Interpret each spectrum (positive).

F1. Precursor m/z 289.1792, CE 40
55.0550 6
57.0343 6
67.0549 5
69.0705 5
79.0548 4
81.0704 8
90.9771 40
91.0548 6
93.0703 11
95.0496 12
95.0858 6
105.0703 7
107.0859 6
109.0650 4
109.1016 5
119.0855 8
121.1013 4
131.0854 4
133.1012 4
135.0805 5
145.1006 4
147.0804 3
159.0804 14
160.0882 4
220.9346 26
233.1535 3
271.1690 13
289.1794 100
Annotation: Tentative composition C18H25O3+. The spectrum may be mixed. RT 6.3 min.
Fragment ions: m/z 289.1794 C18H25O3+ precursor; m/z 271.1690 C18H23O2+ (H2O lost); m/z 233.1535 C15H21O2+ (C3H4O lost); m/z 159.0804 C11H11O+; m/z 147.0804 C10H11O+; m/z 145.1006 C11H13+; m/z 135.0805 C9H11O+; m/z 133.1012 C10H13+; m/z 131.0854 C10H11+; m/z 121.1013 C9H13+; m/z 119.0855 C9H11+; m/z 109.1016 C8H13+; m/z 109.0650 C7H9O+; m/z 107.0859 C8H11+; m/z 105.0703 C8H9+; m/z 95.0858 C7H11+; m/z 95.0496 C6H7O+; m/z 93.0703 C7H9+; m/z 91.0548 C7H7+; m/z 81.0704 C6H9+; m/z 79.0548 C6H7+; m/z 69.0705 C5H9+; m/z 67.0549 C5H7+; m/z 57.0343 C3H5O+; m/z 55.0550 C4H7+

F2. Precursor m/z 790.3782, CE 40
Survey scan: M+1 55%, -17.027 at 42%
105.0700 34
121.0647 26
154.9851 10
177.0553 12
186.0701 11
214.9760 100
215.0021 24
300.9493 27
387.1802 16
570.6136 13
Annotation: Tentative composition C44H56NO12+. This ion alone may not settle the call. Much of the strong signal is not assigned to this ion. RT 6.4 min.

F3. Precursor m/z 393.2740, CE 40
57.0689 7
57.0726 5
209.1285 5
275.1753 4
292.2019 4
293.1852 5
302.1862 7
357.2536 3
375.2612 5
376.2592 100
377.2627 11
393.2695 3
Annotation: Composition C22H37N2O4+; not identified further. This scan alone may not settle the call. Much of the strong signal is not assigned to this ion. The spectrum may be mixed. RT 6.4 min.

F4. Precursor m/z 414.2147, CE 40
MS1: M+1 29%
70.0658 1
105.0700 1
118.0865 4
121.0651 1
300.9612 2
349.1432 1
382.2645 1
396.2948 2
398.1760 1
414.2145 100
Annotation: Tentatively CC(C)(C)C(=O)Nc1cc(NC(=O)C(C)(C)C)cc(NC(=O)C(C)(C)C)c1 (C21H33N3O3, [M+K]+). Class: Benzene and substituted derivatives. This ion alone may not settle the call. RT 6.4 min.
Fragment ions: m/z 414.2145 C21H33KN3O3+ precursor; m/z 349.1432 C20H24KNO2+•; m/z 121.0651 C8H9O+; m/z 118.0865 C5H12NO2+; m/z 105.0700 C8H9+; m/z 70.0658 C4H8N+

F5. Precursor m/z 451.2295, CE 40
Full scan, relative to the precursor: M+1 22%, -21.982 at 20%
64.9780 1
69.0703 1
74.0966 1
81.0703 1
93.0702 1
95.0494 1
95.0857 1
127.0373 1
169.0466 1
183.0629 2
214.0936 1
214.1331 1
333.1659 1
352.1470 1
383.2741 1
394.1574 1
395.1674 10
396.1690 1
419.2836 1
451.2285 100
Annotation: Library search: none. No formula scored well. Mass differences fit C4H8 to 395.1674. By mass alone: 95.0857 C7H11+, 95.0494 C6H7O+, 93.0702 C7H9+, 81.0703 C6H9+, 74.0966 C4H12N+, 69.0703 C5H9+. RT 6.4 min.

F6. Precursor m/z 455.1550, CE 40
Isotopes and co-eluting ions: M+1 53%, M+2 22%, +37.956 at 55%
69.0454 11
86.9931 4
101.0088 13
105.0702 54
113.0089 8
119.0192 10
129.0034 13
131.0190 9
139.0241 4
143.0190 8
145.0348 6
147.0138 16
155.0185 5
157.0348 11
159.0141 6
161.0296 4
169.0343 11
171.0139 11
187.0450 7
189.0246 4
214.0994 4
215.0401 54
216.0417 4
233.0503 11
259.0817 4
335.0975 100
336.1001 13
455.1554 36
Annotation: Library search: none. No formula scored well. By mass alone: 105.0702 C8H9+, 69.0454 C3H5N2+. RT 6.4 min.

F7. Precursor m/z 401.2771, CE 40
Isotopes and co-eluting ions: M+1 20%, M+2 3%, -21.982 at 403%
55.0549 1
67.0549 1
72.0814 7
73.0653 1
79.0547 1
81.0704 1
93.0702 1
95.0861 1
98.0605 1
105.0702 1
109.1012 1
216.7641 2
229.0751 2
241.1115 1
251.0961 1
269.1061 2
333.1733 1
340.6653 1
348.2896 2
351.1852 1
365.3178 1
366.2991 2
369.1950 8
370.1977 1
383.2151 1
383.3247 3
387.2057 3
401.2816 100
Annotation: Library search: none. No formula scored well. By mass alone: 109.1012 C8H13+, 105.0702 C8H9+, 98.0605 C5H8NO+, 95.0861 C7H11+, 93.0702 C7H9+, 81.0704 C6H9+, 79.0547 C6H7+, 73.0653 C4H9O+, 72.0814 C4H10N+, 67.0549 C5H7+, 55.0549 C4H7+. RT 6.4 min.

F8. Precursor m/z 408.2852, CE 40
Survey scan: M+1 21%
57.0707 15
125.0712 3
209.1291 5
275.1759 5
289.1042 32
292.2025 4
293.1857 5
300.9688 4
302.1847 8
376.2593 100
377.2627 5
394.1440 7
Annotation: Tentative composition C22H38N3O4+. RT 6.4 min.
Fragment ions: m/z 376.2593 C21H34N3O3+ (CH4O lost); m/z 293.1857 C16H25N2O3+; m/z 292.2025 C16H26N3O2+; m/z 275.1759 C16H23N2O2+; m/z 209.1291 C11H17N2O2+; m/z 57.0707 C4H9+

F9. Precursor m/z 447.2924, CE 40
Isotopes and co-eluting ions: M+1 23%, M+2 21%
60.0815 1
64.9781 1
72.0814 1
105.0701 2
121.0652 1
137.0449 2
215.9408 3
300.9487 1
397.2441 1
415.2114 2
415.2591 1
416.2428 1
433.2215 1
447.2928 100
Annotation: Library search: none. No formula scored well. By mass alone: 121.0652 C8H9O+, 105.0701 C8H9+, 72.0814 C4H10N+, 60.0815 C3H10N+. RT 6.4 min.

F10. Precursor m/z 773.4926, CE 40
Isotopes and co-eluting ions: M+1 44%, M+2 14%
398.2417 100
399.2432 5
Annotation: Tentatively CC(C)(C)C(=O)Nc1cc(NC(=O)C(C)(C)C)cc(NC(=O)C(C)(C)C)c1 (C21H33N3O3, [2M+Na]+). This ion alone may not settle the call. RT 6.4 min.

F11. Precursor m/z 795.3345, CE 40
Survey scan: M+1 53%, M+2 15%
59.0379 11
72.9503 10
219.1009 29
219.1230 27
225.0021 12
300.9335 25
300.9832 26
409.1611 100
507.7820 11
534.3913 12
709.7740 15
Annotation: C44H52NaO12+; most likely C22H26O6 as [2M+Na]+. No structure assigned. This ion alone may not settle the call. RT 6.4 min.
Fragment ions: m/z 409.1611 C31H21O+; m/z 225.0021 C7H6NaO7+; m/z 219.1230 C10H19O5+

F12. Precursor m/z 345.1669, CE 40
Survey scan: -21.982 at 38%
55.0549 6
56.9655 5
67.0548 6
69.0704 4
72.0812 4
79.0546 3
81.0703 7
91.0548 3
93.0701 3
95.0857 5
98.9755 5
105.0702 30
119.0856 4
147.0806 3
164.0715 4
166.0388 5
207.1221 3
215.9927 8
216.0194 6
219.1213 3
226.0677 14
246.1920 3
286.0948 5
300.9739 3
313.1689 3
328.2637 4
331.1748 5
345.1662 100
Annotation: C18H26NaO5+; most likely C18H26O5 as [M+Na]+. No structure assigned. RT 6.4 min.
Fragment ions: m/z 345.1662 C18H26NaO5+ precursor; m/z 147.0806 C10H11O+; m/z 119.0856 C9H11+; m/z 105.0702 C8H9+; m/z 95.0857 C7H11+; m/z 93.0701 C7H9+; m/z 91.0548 C7H7+; m/z 81.0703 C6H9+; m/z 79.0546 C6H7+; m/z 69.0704 C5H9+; m/z 67.0548 C5H7+; m/z 55.0549 C4H7+

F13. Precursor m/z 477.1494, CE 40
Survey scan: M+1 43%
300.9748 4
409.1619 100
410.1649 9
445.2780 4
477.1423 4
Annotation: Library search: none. No formula scored well. RT 6.4 min.

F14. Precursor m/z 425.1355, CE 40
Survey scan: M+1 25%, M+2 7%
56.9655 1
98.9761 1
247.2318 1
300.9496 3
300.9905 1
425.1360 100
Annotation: Composition C22H26KO6+; not identified further. This ion alone may not settle the call. RT 6.4 min.

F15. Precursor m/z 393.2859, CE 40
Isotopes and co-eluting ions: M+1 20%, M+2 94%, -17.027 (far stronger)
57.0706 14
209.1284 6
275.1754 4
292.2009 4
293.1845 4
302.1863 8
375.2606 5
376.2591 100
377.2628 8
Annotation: Tentatively CC(C)(C)C(=O)Nc1cc(NC(=O)C(C)(C)C)cc(NC(=O)C(C)(C)C)c1 (C21H33N3O3, [M+NH4]+). RT 6.4 min.
Fragment ions: m/z 376.2591 C21H34N3O3+ (NH3 lost); m/z 209.1284 C11H17N2O2+; m/z 57.0706 C4H9+
Chance of each structure for C21H33N3O3 [M+NH4]+: CC(C)(C)C(=O)Nc1cc(NC(=O)C(C)(C)C)cc(NC(=O)C(C)(C)C)c1 (0.65); N-[3,5-bis(2-methylbutanoylamino)phenyl]-2-methylbutanamide, CCC(C)C(=O)Nc1cc(NC(=O)C(C)CC)cc(NC(=O)C(C)CC)c1 (0.05); not listed (0.30)

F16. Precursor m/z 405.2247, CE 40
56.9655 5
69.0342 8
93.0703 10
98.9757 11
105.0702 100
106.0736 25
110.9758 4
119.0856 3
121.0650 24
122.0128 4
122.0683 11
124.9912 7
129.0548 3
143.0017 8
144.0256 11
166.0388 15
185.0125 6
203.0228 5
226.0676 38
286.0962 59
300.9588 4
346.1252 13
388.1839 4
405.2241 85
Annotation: Tentative composition C21H34NaO6+. This scan alone may not settle the call. The spectrum may be mixed. RT 6.4 min.

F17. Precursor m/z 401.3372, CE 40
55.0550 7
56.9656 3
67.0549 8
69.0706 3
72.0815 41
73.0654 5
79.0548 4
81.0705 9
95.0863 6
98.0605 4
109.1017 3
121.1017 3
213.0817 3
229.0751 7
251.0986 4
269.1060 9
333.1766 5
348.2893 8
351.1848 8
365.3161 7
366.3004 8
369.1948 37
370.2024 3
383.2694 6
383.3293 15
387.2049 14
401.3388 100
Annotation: C22H45N2O4+; most likely C22H44N2O4 as [M+H]+. No structure assigned. This scan alone may not settle the call. The spectrum may be mixed. RT 6.3 min.
Fragment ions: m/z 401.3388 C22H45N2O4+ precursor; m/z 383.3293 C22H43N2O3+ (H2O lost); m/z 366.3004 C22H40NO3+ (H2O + NH3 lost); m/z 365.3161 C22H41N2O2+ (2 H2O lost); m/z 348.2893 C22H38NO2+ (2 H2O + NH3 lost); m/z 121.1017 C9H13+; m/z 109.1017 C8H13+; m/z 98.0605 C5H8NO+; m/z 95.0863 C7H11+; m/z 81.0705 C6H9+; m/z 79.0548 C6H7+; m/z 73.0654 C4H9O+; m/z 72.0815 C4H10N+; m/z 69.0706 C5H9+; m/z 67.0549 C5H7+; m/z 55.0550 C4H7+

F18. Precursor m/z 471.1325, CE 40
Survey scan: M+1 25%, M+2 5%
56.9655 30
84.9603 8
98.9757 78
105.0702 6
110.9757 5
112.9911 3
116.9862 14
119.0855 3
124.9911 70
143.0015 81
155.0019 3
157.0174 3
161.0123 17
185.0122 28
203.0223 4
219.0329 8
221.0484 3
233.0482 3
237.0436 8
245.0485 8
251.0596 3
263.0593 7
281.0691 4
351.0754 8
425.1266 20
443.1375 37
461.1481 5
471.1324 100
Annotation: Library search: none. No formula scored well. Mass differences fit CO to 443.1375, CH2O2 to 425.1266. By mass alone: 105.0702 C8H9+. RT 6.4 min.

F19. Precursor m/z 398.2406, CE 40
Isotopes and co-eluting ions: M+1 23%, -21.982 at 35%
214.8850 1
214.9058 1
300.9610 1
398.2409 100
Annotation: Composition C21H33N3NaO3+; not identified further. This ion alone may not settle the call. RT 6.4 min.

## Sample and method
Source: Triticum aestivum
MS platform: Thermo Q Exactive HF-X Orbitrap
Method: positive polarity, C18
Strain: Zhoumai 22
Extract: 80% methanol
Material: grain
Sample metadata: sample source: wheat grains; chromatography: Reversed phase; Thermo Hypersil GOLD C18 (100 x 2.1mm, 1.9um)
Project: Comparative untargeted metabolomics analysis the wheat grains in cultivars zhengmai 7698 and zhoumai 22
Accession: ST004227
